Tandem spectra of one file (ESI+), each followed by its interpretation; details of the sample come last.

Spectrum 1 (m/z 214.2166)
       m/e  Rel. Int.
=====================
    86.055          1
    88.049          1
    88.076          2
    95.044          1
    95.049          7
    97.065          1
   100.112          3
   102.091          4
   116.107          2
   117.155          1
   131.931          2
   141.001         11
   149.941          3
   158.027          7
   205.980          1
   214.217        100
C13H28NO+; most likely C13H27NO as [M+H]+. No structure assigned. Retention 10.3 min.

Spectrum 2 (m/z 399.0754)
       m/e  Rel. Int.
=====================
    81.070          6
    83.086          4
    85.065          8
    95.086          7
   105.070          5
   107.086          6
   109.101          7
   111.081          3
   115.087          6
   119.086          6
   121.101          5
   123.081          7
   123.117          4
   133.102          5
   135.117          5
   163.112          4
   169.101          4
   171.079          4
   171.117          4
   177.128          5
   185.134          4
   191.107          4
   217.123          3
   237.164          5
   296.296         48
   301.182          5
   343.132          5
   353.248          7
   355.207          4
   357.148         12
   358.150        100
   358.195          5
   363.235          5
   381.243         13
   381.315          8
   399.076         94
Fragments with one fitting formula: 123.081 C8H11O+, 119.086 C9H11+, 115.087 C5H11N2O+, 109.101 C8H13+, 107.086 C8H11+, 105.070 C8H9+, 95.086 C7H11+, 85.065 C5H9O+, 81.070 C6H9+. Retention 10.4 min.

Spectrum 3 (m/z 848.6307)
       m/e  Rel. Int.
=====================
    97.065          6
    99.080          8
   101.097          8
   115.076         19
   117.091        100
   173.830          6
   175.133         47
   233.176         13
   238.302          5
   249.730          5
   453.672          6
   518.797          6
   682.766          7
Likely CC(O)COC(C)COC(C)COC(C)COC(C)COC(C)COC(C)COC(C)COC(C)COC(C)COC(C)COC(C)COC(C)COC(C)CO (C42H86O15, [M+NH4]+). Retention 10.3 min.
Annotated peaks: 175.133 = C9H19O3+; 117.091 = C6H13O2+; 115.076 = C6H11O2+; 101.097 = C6H13O+; 99.080 = C6H11O+; 97.065 = C6H9O+
Chance of each structure for C42H86O15 [M+NH4]+: CC(O)COC(C)COC(C)COC(C)COC(C)COC(C)COC(C)COC(C)COC(C)COC(C)COC(C)COC(C)COC(C)COC(C)CO: 0.77; none of these: 0.23

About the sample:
Source given for the study: environmental samples
Instrument: Q Exactive
Material: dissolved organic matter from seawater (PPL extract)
Extract: solid phase extraction (PPL), methanol
Method: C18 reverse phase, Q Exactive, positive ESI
Data set: Lab ETNP 2017 and 2018
Keywords: DOM, marine metabolomes
